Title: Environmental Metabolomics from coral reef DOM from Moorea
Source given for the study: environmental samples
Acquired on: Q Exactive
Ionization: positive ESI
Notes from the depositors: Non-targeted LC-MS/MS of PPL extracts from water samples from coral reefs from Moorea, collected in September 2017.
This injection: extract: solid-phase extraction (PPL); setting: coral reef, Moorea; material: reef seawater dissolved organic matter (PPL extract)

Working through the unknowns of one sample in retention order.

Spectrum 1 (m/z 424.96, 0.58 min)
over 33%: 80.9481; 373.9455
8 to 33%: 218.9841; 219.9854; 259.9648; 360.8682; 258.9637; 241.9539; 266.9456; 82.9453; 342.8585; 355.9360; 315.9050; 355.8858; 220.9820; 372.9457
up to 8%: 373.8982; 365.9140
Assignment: Likely inorganic or metal-containing ion.

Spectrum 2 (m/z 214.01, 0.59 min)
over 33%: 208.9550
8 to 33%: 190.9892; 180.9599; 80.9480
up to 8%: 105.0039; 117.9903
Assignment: Likely inorganic or metal-containing ion.

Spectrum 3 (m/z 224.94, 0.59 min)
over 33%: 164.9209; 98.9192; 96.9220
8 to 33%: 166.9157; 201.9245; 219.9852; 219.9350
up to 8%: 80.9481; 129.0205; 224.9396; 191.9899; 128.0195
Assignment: Likely inorganic or metal-containing ion.

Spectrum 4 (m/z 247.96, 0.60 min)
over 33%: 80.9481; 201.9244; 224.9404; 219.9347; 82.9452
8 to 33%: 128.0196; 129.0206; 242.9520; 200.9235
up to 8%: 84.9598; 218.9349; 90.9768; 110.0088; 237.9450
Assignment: Likely inorganic or metal-containing ion.

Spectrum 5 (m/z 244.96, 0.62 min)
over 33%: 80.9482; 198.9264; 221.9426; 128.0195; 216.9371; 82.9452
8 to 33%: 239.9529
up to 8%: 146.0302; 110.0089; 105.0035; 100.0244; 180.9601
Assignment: Likely inorganic or metal-containing ion.

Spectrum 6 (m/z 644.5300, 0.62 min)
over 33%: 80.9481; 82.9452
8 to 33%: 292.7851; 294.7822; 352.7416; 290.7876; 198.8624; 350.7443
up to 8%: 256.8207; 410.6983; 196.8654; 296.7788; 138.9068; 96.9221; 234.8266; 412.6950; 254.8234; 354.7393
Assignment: Likely inorganic or metal-containing ion.

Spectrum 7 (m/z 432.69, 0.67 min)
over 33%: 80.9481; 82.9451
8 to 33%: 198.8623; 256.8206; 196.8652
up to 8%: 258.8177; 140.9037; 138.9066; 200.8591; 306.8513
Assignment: Likely inorganic or metal-containing ion.

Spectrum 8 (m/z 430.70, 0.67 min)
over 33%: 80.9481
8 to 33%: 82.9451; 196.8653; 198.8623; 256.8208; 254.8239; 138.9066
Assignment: Likely inorganic or metal-containing ion.

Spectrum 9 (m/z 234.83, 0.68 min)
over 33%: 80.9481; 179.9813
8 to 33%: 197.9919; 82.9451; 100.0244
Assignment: Likely inorganic or metal-containing ion.

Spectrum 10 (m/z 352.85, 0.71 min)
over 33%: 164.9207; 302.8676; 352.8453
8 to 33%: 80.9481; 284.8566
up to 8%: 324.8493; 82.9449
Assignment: Likely inorganic or metal-containing ion.

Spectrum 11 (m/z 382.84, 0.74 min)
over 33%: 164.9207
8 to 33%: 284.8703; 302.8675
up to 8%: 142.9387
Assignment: Likely inorganic or metal-containing ion.

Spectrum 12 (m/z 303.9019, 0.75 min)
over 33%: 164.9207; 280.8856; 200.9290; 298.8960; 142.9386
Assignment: Likely inorganic or metal-containing ion.

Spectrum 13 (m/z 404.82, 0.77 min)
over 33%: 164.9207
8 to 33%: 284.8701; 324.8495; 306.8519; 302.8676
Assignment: Likely inorganic or metal-containing ion.

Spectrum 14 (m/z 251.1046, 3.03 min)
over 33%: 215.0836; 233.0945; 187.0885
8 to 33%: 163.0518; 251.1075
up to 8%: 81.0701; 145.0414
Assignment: By mass alone: 81.0701 C6H9+. Formula: undetermined. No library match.

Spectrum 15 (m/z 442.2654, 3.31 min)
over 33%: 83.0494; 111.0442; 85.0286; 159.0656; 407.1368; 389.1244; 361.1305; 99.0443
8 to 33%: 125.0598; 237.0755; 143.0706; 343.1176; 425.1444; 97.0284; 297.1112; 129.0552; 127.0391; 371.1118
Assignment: By mass alone: 159.0656 C7H11O4+, 143.0706 C7H11O3+, 129.0552 C6H9O3+, 127.0391 C6H7O3+, 125.0598 C7H9O2+, 111.0442 C6H7O2+, 99.0443 C5H7O2+, 97.0284 C5H5O2+, 85.0286 C4H5O2+, 83.0494 C5H7O+. Formula: undetermined. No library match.

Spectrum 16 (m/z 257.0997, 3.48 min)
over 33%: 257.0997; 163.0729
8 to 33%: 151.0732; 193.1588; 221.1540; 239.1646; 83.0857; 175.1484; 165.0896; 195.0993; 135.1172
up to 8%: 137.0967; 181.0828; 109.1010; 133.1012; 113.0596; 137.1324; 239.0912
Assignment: By mass alone: 133.1012 C10H13+, 113.0596 C6H9O2+, 83.0857 C6H11+. Formula: undetermined. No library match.

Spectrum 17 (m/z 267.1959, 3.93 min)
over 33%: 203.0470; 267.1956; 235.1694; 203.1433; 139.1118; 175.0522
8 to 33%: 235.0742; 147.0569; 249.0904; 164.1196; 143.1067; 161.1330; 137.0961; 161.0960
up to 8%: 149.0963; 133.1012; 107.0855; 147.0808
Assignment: By mass alone: 161.1330 C12H17+, 149.0963 C10H13O+, 143.1067 C8H15O2+, 139.1118 C9H15O+, 137.0961 C9H13O+, 133.1012 C10H13+, 107.0855 C8H11+. Formula: undetermined. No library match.

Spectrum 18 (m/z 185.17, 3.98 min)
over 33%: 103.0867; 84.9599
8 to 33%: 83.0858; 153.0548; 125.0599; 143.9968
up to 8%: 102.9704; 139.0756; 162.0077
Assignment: Formula: undetermined. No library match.

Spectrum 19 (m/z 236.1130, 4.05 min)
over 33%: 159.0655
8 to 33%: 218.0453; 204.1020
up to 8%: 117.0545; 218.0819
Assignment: By mass alone: 159.0655 C7H11O4+, 117.0545 C5H9O3+. Formula: undetermined. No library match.

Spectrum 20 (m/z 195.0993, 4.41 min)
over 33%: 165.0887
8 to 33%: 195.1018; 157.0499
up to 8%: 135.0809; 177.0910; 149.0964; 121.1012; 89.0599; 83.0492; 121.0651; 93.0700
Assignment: Formula: undetermined. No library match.

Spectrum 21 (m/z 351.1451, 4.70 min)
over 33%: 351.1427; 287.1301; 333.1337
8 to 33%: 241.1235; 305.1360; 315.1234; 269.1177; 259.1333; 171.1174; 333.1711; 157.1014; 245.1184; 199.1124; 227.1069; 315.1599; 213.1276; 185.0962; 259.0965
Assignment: By mass alone: 171.1174 C13H15+, 157.1014 C12H13+. Formula: undetermined. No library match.

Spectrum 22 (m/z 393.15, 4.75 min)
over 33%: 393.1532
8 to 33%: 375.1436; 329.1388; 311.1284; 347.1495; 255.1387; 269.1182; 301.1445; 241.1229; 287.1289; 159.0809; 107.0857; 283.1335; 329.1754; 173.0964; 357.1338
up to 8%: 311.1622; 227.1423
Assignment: Probably not a sample metabolite as such: calcium adduct ion, CaC15H31NO6S+.

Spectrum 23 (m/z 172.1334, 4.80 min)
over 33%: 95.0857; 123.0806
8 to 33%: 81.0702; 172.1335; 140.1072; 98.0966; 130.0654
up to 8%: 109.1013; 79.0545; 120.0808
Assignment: By mass alone: 140.1072 C8H14NO+, 98.0966 C6H12N+, 95.0857 C7H11+, 81.0702 C6H9+. Formula: undetermined. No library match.

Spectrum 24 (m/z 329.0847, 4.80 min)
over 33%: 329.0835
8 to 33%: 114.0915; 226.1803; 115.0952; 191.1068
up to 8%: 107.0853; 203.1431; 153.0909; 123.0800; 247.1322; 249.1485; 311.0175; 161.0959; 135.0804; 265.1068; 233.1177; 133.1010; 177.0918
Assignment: By mass alone: 135.0804 C9H11O+, 133.1010 C10H13+, 114.0915 C6H12NO+, 107.0853 C8H11+. Formula: undetermined. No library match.

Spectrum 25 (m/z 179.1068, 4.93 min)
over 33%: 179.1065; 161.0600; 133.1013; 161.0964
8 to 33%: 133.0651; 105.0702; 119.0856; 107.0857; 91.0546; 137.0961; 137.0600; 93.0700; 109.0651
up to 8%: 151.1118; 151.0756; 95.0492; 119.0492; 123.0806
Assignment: By mass alone: 151.1118 C10H15O+, 137.0961 C9H13O+, 133.1013 C10H13+, 123.0806 C8H11O+, 119.0856 C9H11+, 109.0651 C7H9O+, 107.0857 C8H11+, 105.0702 C8H9+, 95.0492 C6H7O+, 93.0700 C7H9+, 91.0546 C7H7+. Often a marker: 91.0546 (benzyl or tropylium); isomers are possible. Formula: undetermined. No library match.
